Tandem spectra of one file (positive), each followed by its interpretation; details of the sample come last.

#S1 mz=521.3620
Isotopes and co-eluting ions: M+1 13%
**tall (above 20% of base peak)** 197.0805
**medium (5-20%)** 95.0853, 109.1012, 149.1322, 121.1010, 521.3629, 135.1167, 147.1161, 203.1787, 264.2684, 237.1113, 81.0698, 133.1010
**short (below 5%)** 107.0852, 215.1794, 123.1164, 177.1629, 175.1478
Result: Candidate ion formulas, none certain: C34H49O4+ (96% of fragment height). If C34H49O4+: peaks explained: 237.1113 C13H17O4+, 215.1794 C16H23+, 203.1787 C15H23+, 197.0805 C10H13O4+, 177.1629 C13H21+, 175.1478 C13H19+, 149.1322 C11H17+, 147.1161 C11H15+, 135.1167 C10H15+, 133.1010 C10H13+, 123.1164 C9H15+, 121.1010 C9H13+, 109.1012 C8H13+, 107.0852 C8H11+, 95.0853 C7H11+, 81.0698 C6H9+. RT = 1387 s CE 27.5.

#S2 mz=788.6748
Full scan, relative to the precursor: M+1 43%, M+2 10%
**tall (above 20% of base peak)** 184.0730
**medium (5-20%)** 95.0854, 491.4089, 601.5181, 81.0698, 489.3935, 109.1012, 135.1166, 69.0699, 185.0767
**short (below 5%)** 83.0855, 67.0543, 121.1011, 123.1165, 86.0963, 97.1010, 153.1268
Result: Small ions: 135.1166 C10H15+, 109.1012 C8H13+, 95.0854 C7H11+, 81.0698 C6H9+, 69.0699 C5H9+. RT = 1388 s CE 27.5.

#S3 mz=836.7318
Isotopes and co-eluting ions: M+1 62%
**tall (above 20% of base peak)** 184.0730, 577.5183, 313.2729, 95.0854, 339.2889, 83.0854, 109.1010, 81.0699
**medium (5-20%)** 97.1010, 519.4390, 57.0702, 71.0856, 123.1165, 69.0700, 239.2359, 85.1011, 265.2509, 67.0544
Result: Small ions: 123.1165 C9H15+, 109.1010 C8H13+, 97.1010 C7H13+, 95.0854 C7H11+, 85.1011 C6H13+, 83.0854 C6H11+, 81.0699 C6H9+, 71.0856 C5H11+, 69.0700 C5H9+, 67.0544 C5H7+, 57.0702 C4H9+. RT = 1388 s CE 27.5.

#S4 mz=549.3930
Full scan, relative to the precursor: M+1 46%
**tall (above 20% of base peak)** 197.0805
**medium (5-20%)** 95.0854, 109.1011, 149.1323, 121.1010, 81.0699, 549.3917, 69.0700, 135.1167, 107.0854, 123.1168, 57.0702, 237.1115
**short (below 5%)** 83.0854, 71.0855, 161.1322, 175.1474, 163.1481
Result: Candidate ion formulas, none certain: C36H53O4+ (100% of fragment height); C28H57N2O6S+ (100% of fragment height). If C36H53O4+: fragments: 237.1115 C13H17O4+, 197.0805 C10H13O4+, 175.1474 C13H19+, 163.1481 C12H19+, 161.1322 C12H17+, 149.1323 C11H17+, 135.1167 C10H15+, 123.1168 C9H15+, 121.1010 C9H13+, 109.1011 C8H13+, 107.0854 C8H11+, 95.0854 C7H11+, 83.0854 C6H11+, 81.0699 C6H9+, 71.0855 C5H11+, 69.0700 C5H9+, 57.0702 C4H9+. RT = 1388 s CE 27.5.

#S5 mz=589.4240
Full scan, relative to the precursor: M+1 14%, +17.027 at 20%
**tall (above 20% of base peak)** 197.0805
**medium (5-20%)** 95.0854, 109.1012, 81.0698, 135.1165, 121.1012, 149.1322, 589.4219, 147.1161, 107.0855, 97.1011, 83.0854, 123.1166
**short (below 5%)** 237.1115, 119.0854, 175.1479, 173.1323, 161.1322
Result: Candidate ion formulas, none certain: C39H57O4+ (100% of fragment height). If C39H57O4+: fragments: 237.1115 C13H17O4+, 197.0805 C10H13O4+, 175.1479 C13H19+, 173.1323 C13H17+, 149.1322 C11H17+, 147.1161 C11H15+, 135.1165 C10H15+, 123.1166 C9H15+, 121.1012 C9H13+, 119.0854 C9H11+, 109.1012 C8H13+, 107.0855 C8H11+, 97.1011 C7H13+, 95.0854 C7H11+, 83.0854 C6H11+, 81.0698 C6H9+. RT = 1388 s CE 27.5.

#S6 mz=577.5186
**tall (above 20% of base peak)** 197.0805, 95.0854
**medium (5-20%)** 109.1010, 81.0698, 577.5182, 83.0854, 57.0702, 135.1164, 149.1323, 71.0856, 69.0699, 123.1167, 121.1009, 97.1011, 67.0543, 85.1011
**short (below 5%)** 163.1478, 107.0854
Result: Ion formula probably C37H69O4+. Estimated probability 0.53. The spectrum may be mixed. RT = 1389 s CE 27.5.
Peaks: 57.0702 C4H9+; 67.0543 C5H7+; 69.0699 C5H9+; 71.0856 C5H11+; 81.0698 C6H9+; 83.0854 C6H11+; 85.1011 C6H13+; 95.0854 C7H11+; 97.1011 C7H13+; 107.0854 C8H11+; 109.1010 C8H13+; 121.1009 C9H13+; 123.1167 C9H15+; 135.1164 C10H15+; 149.1323 C11H17+; 163.1478 C12H19+; 197.0805 C10H13O4+; 577.5182 precursor

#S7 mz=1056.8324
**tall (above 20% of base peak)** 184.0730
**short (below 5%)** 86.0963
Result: C64H115NO8P+; most likely C64H114NO8P as [M+H]+. No structure assigned. Estimated probability 0.86. RT = 1389 s CE 27.5.

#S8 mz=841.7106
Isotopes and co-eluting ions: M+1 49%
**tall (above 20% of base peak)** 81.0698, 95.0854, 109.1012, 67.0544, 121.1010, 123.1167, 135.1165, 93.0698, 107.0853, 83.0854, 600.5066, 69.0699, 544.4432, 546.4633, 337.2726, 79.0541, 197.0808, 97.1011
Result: Ion formula probably C53H94NO6+. RT = 1390 s CE 27.5.

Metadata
Instrument: Thermo Q Exactive Orbitrap
Sample: run type: pooled QC; method: positive mode; genotype: CHCHD10 S55L Het; sample source: Heart; material: Heart; chromatography: Reversed phase; Imtakt Cadenza CD-C18 (150 x 2.1mm, 3um)
Project: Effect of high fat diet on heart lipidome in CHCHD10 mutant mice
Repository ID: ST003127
